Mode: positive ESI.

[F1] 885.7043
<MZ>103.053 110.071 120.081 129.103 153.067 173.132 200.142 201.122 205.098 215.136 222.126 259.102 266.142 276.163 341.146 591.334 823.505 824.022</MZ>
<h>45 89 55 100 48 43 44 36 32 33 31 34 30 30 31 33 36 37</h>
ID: Low-mass fragments fit 173.132 C13H17+, 129.103 C6H13N2O+, 120.081 C8H10N+. Retention time: 7.5 min.

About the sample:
Sample origin: Homo sapiens
MS platform: maXis
Preparation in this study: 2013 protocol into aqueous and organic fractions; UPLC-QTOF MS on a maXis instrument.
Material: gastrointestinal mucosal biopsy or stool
Method: aqueous extract, maXis
Data set: Human dataset
Keywords: Human, Gastrointestinal tract
